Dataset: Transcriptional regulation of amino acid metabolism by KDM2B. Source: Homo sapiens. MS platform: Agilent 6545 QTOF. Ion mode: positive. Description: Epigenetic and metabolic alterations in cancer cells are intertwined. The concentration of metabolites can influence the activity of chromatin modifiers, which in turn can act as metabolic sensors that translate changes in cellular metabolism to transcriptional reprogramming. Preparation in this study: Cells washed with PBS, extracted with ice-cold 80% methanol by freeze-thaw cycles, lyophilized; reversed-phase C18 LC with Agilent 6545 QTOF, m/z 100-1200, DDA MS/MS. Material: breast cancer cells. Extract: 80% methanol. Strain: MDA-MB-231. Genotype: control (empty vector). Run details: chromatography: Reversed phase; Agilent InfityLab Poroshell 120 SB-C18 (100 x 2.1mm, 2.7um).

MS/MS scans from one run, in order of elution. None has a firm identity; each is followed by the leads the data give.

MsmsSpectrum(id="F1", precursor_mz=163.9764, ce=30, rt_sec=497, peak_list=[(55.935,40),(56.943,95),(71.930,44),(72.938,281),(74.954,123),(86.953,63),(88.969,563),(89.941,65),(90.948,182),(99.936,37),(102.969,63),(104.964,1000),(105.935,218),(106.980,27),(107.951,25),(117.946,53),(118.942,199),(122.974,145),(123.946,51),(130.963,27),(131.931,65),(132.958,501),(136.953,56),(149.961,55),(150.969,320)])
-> Likely inorganic or metal-containing ion.

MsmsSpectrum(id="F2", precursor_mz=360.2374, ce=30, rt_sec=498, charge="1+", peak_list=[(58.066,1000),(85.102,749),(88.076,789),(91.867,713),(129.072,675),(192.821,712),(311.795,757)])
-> Tentative composition C18H34NO6+. Much of the strong signal is not assigned to this ion.

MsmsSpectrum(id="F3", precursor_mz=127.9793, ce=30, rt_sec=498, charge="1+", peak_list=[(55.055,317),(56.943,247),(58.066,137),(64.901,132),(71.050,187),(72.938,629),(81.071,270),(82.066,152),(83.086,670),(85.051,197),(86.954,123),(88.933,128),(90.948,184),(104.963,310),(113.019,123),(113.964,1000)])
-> Likely inorganic or metal-containing ion.

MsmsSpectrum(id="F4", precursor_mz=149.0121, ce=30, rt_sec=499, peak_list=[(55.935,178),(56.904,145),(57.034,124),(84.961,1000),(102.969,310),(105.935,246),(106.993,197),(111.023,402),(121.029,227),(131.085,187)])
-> Likely inorganic or metal-containing ion. This scan alone may not settle the call.

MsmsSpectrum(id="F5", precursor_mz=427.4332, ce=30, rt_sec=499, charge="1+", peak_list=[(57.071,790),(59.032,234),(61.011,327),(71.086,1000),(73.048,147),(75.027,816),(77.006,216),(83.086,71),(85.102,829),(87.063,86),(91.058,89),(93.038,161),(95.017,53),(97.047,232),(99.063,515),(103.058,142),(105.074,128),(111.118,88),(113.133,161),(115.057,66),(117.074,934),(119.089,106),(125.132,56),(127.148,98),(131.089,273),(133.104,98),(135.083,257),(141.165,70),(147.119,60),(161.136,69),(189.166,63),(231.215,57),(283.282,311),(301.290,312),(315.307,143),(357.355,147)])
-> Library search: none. No confident formula. Small ions: 141.165 C10H21+, 113.133 C8H17+, 111.118 C8H15+, 85.102 C6H13+, 83.086 C6H11+.

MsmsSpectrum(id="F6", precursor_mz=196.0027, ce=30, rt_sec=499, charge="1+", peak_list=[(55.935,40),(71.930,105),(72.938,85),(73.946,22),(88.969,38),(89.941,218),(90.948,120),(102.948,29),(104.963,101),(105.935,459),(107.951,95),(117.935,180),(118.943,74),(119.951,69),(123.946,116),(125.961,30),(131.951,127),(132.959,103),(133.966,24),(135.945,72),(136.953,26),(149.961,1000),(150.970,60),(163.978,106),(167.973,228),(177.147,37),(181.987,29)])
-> Likely inorganic or metal-containing ion.

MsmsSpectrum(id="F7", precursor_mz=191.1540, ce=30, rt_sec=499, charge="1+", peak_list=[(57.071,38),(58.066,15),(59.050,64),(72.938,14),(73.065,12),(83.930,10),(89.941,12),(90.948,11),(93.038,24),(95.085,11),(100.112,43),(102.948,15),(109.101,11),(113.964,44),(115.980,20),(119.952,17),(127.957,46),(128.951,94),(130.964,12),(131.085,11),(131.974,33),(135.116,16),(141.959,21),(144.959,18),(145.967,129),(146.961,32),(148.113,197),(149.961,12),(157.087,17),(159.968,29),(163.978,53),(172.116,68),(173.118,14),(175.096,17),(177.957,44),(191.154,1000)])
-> Tentative composition C12H19N2+. The call may need more than this one scan.

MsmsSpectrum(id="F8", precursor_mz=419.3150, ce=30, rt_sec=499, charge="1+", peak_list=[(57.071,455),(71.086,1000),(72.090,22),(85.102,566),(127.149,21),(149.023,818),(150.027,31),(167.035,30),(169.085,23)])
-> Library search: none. No confident formula. Small ions: 85.102 C6H13+, 71.086 C5H11+.

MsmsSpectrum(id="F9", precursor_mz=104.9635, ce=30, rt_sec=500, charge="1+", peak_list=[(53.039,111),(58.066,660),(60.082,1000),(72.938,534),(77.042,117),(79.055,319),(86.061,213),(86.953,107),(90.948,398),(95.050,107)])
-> Reads as iron adduct ion (FeCH5O2+).

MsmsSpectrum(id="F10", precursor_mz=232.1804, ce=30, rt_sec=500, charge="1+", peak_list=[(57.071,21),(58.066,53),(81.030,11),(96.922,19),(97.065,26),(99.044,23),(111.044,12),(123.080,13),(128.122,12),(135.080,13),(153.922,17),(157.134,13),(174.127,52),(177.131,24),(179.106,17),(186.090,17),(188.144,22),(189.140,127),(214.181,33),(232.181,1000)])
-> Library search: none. No confident formula. Small ions: 157.134 C8H17N2O+, 57.071 C4H9+.

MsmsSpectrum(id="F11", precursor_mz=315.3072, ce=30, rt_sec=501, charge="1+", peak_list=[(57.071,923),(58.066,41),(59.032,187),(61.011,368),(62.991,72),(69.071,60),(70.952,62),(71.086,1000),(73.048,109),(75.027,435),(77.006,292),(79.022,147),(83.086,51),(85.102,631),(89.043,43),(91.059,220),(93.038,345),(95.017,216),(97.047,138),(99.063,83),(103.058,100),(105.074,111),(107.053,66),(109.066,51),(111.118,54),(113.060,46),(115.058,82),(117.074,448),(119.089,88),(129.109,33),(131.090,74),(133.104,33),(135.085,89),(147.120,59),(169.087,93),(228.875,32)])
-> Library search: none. No confident formula. Small ions: 111.118 C8H15+, 85.102 C6H13+, 83.086 C6H11+, 71.086 C5H11+.

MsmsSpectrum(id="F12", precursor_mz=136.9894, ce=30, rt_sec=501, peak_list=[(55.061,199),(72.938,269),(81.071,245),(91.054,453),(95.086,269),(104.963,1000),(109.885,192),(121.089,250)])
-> Reads as iron adduct ion (FeC2H9O3+).

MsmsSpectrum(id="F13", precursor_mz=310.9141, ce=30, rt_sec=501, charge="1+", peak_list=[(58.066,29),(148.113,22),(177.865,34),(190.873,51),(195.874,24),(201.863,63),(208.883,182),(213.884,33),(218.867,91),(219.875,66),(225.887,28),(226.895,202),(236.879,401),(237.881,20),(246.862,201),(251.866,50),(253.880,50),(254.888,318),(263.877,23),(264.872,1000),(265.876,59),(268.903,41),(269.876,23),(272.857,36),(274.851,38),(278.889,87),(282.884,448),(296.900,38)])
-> Likely inorganic or metal-containing ion.

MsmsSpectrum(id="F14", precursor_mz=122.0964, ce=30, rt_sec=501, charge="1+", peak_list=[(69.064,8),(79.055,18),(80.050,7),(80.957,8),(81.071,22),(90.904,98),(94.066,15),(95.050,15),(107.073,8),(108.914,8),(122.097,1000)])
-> Ion formula C8H12N+; adduct and structure open.

MsmsSpectrum(id="F15", precursor_mz=102.1280, ce=30, rt_sec=502, charge="1+", peak_list=[(55.055,7,"C4H7+"),(56.050,6),(57.071,14,"C4H9+"),(58.066,49,"C3H8N+"),(60.045,7),(70.103,15),(71.050,8),(72.082,23,"C4H10N+"),(74.097,145,"C4H12N+"),(84.961,6),(102.129,1000,"C6H16N+ precursor")])
-> Likely Triethylamine, CCN(CC)CC (C6H15N, [M+H]+).
Candidates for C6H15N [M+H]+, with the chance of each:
- Triethylamine, CCN(CC)CC 76%
- not listed 24%
